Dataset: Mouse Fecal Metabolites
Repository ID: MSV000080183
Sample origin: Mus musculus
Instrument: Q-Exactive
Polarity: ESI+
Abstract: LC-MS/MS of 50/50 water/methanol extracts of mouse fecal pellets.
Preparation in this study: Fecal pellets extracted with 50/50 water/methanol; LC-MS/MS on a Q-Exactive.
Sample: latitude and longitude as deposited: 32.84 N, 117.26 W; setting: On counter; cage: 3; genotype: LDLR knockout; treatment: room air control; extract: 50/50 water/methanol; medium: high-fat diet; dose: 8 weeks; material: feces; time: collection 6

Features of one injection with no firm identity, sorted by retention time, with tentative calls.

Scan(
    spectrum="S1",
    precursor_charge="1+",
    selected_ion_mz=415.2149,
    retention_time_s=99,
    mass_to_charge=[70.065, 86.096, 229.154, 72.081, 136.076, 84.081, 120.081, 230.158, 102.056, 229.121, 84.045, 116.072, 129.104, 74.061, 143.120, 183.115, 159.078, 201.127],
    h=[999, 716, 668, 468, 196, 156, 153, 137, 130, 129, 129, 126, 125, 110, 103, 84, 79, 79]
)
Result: By mass alone: 136.076 C8H10NO+, 120.081 C8H10N+, 86.096 C5H12N+, 84.081 C5H10N+, 84.045 C4H6NO+, 74.061 C3H8NO+, 72.081 C4H10N+, 70.065 C4H8N+. Possible markers: 136.076 (tyrosine immonium), 120.081 (phenylalanine immonium), 86.096 (leucine or isoleucine immonium). Formula: undetermined. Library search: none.

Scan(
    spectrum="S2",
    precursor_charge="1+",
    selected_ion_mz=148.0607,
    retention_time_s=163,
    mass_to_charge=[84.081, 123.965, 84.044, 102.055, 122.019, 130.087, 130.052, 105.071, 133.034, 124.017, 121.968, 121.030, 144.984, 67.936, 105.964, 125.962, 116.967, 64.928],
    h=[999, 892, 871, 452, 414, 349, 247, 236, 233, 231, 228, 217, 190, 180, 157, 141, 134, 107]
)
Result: The ion is C5H10NO4+. Some main peaks are unassigned, so the spectrum may be mixed.

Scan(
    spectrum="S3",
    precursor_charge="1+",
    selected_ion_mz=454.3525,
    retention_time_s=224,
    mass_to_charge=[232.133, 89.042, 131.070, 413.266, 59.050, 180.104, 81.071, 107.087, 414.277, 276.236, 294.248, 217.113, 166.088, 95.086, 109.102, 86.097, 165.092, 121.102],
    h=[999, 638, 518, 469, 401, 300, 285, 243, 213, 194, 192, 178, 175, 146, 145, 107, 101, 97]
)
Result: Best ion formula, uncertain: C26H48NO5+.

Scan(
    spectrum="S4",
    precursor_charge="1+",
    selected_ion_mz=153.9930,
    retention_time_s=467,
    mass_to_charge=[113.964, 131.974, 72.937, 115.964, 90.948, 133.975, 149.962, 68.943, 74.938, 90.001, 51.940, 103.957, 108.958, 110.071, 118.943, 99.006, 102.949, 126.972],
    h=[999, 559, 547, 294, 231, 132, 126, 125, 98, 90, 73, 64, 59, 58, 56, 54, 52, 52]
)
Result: Likely inorganic or metal-containing ion.
